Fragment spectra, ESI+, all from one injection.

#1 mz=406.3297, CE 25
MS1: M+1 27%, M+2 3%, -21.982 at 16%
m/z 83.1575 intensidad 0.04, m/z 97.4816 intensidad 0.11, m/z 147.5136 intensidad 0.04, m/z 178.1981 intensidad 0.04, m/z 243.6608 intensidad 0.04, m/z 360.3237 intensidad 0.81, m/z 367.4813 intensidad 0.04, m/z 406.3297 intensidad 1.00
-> Best ion formula, uncertain: C23H45NNaO3+. This scan alone may not settle the call. It comes off at 5.4 min.

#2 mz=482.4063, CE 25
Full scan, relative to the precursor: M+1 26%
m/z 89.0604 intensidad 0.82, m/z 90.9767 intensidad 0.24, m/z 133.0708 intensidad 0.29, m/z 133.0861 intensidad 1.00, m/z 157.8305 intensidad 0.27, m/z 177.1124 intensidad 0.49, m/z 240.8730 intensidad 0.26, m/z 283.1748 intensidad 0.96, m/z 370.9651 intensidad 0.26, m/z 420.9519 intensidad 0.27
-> Composition C25H56NO7+; not identified further. This scan alone may not settle the call. It comes off at 5.4 min.

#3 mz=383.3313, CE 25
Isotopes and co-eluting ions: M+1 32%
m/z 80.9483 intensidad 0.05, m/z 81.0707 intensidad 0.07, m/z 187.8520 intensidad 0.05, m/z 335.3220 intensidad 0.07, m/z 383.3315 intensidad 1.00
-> Best ion formula, uncertain: C27H43O+. This scan alone may not settle the call. It comes off at 5.4 min.

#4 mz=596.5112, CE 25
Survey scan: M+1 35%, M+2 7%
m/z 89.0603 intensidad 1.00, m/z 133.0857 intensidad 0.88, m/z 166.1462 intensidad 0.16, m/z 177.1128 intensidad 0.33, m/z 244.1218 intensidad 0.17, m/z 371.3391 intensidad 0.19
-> Tentatively CCCCCCCCCCCCCCCCCCOCCOCCOCCOCCOCCOCCOCCO or a related isomer (C32H66O8, [M+NH4]+). This scan alone may not settle the call. It comes off at 5.4 min.
Ranked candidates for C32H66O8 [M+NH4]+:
0.61 CCCCCCCCCCCCCCCCCCOCCOCCOCCOCCOCCOCCOCCO
0.39 other

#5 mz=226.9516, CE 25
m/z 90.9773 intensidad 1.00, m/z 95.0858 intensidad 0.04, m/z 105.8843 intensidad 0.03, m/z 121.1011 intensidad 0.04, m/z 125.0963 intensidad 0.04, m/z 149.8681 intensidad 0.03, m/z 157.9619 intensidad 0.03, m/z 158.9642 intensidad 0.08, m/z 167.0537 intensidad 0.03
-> Probably not a sample metabolite as such: salt cluster ion, C3HO4F3Na3+. It comes off at 5.5 min.

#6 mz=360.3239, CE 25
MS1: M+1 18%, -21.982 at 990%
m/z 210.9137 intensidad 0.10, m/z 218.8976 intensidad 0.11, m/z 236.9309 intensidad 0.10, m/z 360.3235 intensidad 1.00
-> Composition C22H43NNaO+; not identified further. Another ion of the same compound would help confirm this. It comes off at 5.5 min.

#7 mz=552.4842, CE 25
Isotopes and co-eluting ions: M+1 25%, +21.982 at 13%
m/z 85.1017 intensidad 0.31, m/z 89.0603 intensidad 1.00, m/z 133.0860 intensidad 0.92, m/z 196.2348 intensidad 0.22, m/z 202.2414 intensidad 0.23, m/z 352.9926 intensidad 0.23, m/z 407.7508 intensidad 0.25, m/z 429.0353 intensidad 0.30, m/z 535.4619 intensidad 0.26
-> Likely formula C30H62O7 ([M+NH4]+, ion C30H66NO7+). Likely class: Organooxygen compounds. It comes off at 5.5 min.
Peak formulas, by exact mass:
m/z 85.1017 C6H13+
Ranked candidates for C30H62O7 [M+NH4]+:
0.51 CCCCCCCCCCCCCCCCCCOCCOCCOCCOCCOCCOCCO
0.49 other

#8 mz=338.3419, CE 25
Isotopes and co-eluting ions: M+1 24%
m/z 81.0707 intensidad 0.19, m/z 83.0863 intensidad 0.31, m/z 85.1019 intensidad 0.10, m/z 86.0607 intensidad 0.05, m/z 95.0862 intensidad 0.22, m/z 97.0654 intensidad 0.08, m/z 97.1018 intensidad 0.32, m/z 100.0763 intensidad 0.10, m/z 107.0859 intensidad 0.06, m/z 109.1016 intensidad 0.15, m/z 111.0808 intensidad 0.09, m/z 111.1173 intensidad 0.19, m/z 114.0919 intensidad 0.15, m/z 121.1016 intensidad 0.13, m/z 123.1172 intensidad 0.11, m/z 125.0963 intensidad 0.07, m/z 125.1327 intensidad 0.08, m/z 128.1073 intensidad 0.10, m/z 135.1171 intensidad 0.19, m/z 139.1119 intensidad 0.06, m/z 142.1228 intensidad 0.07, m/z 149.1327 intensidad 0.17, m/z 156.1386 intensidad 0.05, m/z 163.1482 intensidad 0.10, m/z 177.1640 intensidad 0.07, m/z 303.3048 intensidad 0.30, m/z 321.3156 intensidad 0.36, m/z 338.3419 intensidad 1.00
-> Composition C22H44NO+; not identified further. Likely class: Fatty Acyls. May be an in-source fragment. It comes off at 5.5 min.
Peak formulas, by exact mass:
m/z 81.0707 C6H9+
m/z 83.0863 C6H11+
m/z 85.1019 C6H13+
m/z 86.0607 C4H8NO+
m/z 95.0862 C7H11+
m/z 97.0654 C6H9O+
m/z 97.1018 C7H13+
m/z 100.0763 C5H10NO+
m/z 107.0859 C8H11+
m/z 109.1016 C8H13+
m/z 111.0808 C7H11O+
m/z 111.1173 C8H15+
m/z 114.0919 C6H12NO+
m/z 121.1016 C9H13+
m/z 123.1172 C9H15+
m/z 125.0963 C8H13O+
m/z 125.1327 C9H17+
m/z 128.1073 C7H14NO+
m/z 135.1171 C10H15+
m/z 139.1119 C9H15O+
m/z 142.1228 C8H16NO+
m/z 149.1327 C11H17+
m/z 156.1386 C9H18NO+
m/z 163.1482 C12H19+
m/z 177.1640 C13H21+
m/z 338.3419 C22H44NO+ precursor

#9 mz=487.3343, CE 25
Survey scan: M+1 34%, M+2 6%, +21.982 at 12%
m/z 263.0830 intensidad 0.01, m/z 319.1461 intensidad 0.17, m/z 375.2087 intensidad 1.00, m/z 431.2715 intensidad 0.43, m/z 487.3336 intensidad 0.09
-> Likely formula C30H47O3P ([M+H]+, ion C30H48O3P+). It comes off at 5.5 min.

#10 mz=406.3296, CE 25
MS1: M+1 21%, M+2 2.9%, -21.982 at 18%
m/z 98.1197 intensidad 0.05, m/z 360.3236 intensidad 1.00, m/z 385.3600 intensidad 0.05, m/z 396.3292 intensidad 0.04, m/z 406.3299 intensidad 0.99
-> Best ion formula, uncertain: C23H45NNaO3+. This scan alone may not settle the call. It comes off at 5.5 min.

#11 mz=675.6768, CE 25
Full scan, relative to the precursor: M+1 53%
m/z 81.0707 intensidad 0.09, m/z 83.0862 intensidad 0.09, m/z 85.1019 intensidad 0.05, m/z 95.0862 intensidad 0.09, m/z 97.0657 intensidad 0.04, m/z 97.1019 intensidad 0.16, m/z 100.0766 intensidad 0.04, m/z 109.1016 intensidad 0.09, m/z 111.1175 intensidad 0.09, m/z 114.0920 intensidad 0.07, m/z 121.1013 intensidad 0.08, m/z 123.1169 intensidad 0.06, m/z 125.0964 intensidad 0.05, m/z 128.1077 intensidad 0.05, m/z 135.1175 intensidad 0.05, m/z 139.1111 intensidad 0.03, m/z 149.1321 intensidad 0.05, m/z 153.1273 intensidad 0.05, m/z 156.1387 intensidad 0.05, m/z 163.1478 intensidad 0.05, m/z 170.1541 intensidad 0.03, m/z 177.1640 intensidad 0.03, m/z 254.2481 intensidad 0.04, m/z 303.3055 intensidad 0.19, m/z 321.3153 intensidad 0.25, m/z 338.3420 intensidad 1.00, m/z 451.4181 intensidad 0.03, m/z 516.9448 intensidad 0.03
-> Composition C44H87N2O2+; not identified further. It comes off at 5.5 min.

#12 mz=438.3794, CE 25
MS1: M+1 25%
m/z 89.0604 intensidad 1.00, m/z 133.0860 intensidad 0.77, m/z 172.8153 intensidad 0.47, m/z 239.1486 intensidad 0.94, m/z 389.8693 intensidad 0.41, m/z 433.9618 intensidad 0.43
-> Best ion formula, uncertain: C23H52NO6+. This scan alone may not settle the call. It comes off at 5.5 min.

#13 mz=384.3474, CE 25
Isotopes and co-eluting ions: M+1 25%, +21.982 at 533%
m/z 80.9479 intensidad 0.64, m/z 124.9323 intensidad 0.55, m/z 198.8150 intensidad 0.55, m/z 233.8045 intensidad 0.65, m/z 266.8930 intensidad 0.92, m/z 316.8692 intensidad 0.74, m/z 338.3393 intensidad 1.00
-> Best ion formula, uncertain: C23H46NO3+. This scan alone may not settle the call. Much of the strong signal is not assigned to this ion. It comes off at 5.6 min.

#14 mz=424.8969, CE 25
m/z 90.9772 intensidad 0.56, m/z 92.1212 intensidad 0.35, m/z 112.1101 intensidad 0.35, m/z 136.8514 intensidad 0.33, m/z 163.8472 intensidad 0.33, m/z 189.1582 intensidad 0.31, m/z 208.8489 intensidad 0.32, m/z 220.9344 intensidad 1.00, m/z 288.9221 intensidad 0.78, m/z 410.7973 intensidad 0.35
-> Reads as inorganic or metal-containing ion. It comes off at 5.6 min.

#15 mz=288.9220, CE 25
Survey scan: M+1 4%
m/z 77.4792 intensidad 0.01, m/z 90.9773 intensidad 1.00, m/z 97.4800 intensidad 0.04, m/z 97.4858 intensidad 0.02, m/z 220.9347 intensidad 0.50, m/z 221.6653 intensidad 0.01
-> Reads as inorganic or metal-containing ion. This scan alone may not settle the call. It comes off at 5.6 min.

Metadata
Sample origin: Homo sapiens
MS platform: Thermo Q Exactive Orbitrap
Sample metadata: a blank or control run
Medium: DMEM with 10% fetal bovine serum
Extract: methanol-chloroform lipid extraction
Material: renal cancer cells
Method: positive ion mode
Genotype: control shRNA (shNC)
Strain: RCC4
Data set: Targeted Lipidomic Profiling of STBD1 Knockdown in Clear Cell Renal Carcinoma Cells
